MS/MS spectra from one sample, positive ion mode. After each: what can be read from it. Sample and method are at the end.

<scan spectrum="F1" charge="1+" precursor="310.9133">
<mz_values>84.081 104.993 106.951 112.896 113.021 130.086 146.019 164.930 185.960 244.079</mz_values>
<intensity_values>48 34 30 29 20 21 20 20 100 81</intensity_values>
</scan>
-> Small ions: 84.081 C5H10N+. Elutes at 0.3 min.

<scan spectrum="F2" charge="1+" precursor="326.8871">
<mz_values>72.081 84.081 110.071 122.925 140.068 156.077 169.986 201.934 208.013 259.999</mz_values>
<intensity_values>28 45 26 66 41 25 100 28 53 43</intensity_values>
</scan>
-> Small ions: 110.071 C5H8N3+, 84.081 C5H10N+, 72.081 C4H10N+. Elutes at 0.3 min.

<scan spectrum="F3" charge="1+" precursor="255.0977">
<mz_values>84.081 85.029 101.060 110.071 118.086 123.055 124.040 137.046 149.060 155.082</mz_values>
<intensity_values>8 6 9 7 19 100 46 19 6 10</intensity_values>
<annotation>"C5H10N+" "C4H5O2+" "C5H9O2+" "" "C5H12NO2+" "C6H7N2O+" "C6H6NO2+" "" "C9H9O2+" "C7H11N2O2+"</annotation>
</scan>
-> Likely Nicotinamide riboside, NC(=O)c1ccc[n+](C2OC(CO)C(O)C2O)c1 or a close isomer (C11H15N2O5, [M]+). Elutes at 0.3 min.
Structure candidates, most likely first: Nicotinamide riboside, NC(=O)c1ccc[n+](C2OC(CO)C(O)C2O)c1 as [M]+, p=43%; O=C(NC1OC(CO)C(O)C1O)c1ccccn1 as [M+H]+, p=17%; not listed, p=40%

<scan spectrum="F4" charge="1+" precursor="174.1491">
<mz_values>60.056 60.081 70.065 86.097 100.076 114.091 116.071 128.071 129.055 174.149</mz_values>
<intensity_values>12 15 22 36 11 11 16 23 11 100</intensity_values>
<annotation>"" "C3H10N+" "C4H8N+" "C5H12N+" "C5H10NO+" "C6H12NO+" "C5H10NO2+" "" "" "precursor"</annotation>
</scan>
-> Likely formula C9H19NO2 ([M+H]+, ion C9H20NO2+). Elutes at 0.4 min.

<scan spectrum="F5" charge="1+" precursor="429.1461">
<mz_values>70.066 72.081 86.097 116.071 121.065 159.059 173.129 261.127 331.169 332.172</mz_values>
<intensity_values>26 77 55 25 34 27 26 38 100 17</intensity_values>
<annotation>"C4H8N+" "C4H10N+" "C5H12N+" "C5H10NO2+" "C8H9O+" "C6H11N2OS+" "C8H17N2O2+" "C11H21N2O3S+" "C15H27N2O4S+" ""</annotation>
</scan>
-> Best ion formula, uncertain: C15H30N2O8PS+. Elutes at 2.6 min.
Structure candidates for C15H29N2O8PS [M+H]+, most likely first: butanoyl-4'-phosphopantetheine, CCCC(=O)SCCNC(=O)CCNC(=O)C(O)C(C)(C)COP(=O)(O)O, p=23%; not listed, p=77%

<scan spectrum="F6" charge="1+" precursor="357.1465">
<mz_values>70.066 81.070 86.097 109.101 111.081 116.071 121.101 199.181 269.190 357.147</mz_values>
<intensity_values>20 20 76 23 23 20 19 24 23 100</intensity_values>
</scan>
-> Small ions: 121.101 C9H13+, 116.071 C5H10NO2+, 111.081 C7H11O+, 109.101 C8H13+, 86.097 C5H12N+, 81.070 C6H9+, 70.066 C4H8N+. Elutes at 2.7 min.

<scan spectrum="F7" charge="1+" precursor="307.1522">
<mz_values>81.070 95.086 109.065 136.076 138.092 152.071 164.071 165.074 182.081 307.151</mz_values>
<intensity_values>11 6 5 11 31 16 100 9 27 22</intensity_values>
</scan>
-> Ion formula C15H24NaO5+; adduct and structure open. Another ion of the same compound would help confirm this. Some main peaks are unassigned, so the spectrum may be mixed. Elutes at 2.7 min.

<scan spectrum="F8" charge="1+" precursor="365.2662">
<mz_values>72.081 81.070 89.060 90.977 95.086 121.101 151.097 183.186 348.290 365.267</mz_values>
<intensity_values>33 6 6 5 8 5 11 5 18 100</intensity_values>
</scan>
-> Small ions: 151.097 C6H15O4+, 121.101 C9H13+, 95.086 C7H11+, 89.060 C4H9O2+, 81.070 C6H9+, 72.081 C4H10N+. Elutes at 4.4 min.

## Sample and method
Organism: Mus musculus
Acquired on: Q Exactive
Study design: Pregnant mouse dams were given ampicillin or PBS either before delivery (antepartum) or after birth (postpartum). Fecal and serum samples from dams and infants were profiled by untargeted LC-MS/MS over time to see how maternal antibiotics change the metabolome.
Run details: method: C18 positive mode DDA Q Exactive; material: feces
Project: Maternal Infant Mouse Antibiotics
Tags: antibiotics, milk
MassIVE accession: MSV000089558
